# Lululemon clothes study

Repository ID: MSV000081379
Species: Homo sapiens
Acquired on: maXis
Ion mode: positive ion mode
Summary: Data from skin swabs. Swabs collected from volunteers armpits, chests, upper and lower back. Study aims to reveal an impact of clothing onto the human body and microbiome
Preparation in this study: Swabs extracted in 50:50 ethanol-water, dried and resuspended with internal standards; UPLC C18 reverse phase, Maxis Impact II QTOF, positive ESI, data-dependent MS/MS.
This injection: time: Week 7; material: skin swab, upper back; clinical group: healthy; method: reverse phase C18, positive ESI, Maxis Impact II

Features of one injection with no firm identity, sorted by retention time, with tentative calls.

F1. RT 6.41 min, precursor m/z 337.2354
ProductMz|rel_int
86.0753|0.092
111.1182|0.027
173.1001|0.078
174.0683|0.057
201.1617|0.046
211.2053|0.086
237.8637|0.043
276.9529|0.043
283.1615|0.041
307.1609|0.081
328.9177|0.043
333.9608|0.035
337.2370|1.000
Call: The ion is C18H34NaO4+. Another ion of the same compound would help confirm this.

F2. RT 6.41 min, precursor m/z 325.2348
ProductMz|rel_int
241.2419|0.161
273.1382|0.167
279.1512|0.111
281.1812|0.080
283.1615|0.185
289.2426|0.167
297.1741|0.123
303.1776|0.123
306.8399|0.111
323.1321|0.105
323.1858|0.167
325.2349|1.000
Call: The ion is C17H34NaO4+. Another ion of the same compound would help confirm this.

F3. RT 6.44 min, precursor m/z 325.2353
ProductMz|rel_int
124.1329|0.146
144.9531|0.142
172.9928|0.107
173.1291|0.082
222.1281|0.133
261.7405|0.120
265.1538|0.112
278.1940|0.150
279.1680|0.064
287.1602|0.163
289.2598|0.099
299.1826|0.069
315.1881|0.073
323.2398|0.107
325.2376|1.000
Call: The ion is C17H34NaO4+. Another ion of the same compound would help confirm this. Much of the strong signal is not assigned to this ion.

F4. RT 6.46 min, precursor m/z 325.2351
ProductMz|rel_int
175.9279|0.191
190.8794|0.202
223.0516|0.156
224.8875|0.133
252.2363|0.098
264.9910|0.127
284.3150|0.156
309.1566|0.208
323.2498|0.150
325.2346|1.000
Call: The ion is C17H34NaO4+. Another ion of the same compound would help confirm this.

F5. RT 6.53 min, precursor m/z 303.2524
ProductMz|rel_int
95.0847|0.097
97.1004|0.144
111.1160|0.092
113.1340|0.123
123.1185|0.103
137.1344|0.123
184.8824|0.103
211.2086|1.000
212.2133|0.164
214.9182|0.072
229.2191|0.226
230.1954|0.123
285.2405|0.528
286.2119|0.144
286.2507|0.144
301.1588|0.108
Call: A weak lead: MG 14:0, C17H34O4, [M+H]+. Much of the strong signal is not assigned to this ion.

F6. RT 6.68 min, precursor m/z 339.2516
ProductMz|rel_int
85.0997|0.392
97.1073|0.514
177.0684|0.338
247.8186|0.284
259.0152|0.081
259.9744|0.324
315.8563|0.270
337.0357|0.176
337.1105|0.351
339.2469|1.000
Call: Tentative composition C18H36NaO4+. Another ion of the same compound would help confirm this.

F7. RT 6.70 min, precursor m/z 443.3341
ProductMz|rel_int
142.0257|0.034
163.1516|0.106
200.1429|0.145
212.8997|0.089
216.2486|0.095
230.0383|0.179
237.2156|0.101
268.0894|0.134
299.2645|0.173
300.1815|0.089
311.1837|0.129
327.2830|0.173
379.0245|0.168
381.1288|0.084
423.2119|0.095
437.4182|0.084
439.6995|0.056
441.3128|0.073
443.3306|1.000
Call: Tentative composition C23H48NaO6+. Another ion of the same compound would help confirm this.

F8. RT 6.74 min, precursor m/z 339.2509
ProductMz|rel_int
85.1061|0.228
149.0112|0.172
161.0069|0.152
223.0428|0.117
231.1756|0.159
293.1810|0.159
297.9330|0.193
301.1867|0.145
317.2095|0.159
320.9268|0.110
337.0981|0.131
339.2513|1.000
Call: The ion is C18H36NaO4+. Another ion of the same compound would help confirm this. Much of the strong signal is not assigned to this ion.

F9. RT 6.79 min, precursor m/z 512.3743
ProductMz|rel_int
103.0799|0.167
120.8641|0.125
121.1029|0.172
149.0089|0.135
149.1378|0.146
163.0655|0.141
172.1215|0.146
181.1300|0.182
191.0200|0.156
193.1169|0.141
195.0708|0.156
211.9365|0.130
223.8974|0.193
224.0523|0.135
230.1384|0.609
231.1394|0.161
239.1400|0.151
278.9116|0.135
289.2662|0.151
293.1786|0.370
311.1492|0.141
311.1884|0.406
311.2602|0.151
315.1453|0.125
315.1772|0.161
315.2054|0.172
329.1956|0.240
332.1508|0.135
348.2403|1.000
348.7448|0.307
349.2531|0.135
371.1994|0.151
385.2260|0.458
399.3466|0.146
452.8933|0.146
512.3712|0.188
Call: Low-mass fragments fit 121.1029 C9H13+. No formula scored well. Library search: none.

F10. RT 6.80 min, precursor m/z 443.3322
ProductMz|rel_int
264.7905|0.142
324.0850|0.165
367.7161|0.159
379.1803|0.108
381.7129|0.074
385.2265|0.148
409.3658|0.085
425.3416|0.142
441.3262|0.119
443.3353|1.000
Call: Tentative composition C23H48NaO6+. Another ion of the same compound would help confirm this.

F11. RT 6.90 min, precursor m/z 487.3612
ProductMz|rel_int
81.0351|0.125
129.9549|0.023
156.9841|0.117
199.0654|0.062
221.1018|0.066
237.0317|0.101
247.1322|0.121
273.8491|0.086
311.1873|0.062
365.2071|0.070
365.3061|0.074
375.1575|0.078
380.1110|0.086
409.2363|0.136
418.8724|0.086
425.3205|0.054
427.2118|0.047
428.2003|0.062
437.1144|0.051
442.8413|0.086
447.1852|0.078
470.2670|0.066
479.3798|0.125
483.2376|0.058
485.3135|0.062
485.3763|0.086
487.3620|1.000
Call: The ion is C25H52NaO7+. Another ion of the same compound would help confirm this.

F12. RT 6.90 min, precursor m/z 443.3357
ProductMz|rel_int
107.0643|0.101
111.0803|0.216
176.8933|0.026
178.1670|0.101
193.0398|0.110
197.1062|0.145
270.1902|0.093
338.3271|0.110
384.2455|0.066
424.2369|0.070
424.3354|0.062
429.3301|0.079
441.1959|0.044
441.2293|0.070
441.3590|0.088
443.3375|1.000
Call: Tentative composition C23H48NaO6+. Another ion of the same compound would help confirm this.

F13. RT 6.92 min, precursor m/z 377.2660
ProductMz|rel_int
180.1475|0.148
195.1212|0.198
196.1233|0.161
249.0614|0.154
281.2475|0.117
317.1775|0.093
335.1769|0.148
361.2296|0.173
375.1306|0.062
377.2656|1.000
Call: The ion is C21H38NaO4+. Another ion of the same compound would help confirm this.

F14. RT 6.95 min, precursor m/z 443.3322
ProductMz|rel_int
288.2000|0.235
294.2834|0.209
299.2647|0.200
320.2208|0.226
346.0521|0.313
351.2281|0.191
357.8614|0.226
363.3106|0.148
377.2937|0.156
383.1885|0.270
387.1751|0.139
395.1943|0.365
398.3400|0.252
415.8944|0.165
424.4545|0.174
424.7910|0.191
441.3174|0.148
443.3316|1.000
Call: Tentative composition C23H48NaO6+. Another ion of the same compound would help confirm this. Much of the strong signal is not assigned to this ion.

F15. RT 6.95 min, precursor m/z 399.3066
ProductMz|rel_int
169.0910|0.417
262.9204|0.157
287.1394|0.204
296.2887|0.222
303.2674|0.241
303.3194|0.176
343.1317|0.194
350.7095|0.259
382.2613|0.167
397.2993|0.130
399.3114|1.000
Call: The ion is C21H44NaO5+. Another ion of the same compound would help confirm this.

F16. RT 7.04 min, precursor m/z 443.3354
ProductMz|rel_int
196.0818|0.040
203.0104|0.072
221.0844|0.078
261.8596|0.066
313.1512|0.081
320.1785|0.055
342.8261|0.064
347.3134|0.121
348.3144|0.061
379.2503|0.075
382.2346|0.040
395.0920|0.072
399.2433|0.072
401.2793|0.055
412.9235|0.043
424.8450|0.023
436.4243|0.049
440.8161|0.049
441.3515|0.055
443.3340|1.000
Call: Tentative composition C23H48NaO6+. Another ion of the same compound would help confirm this.
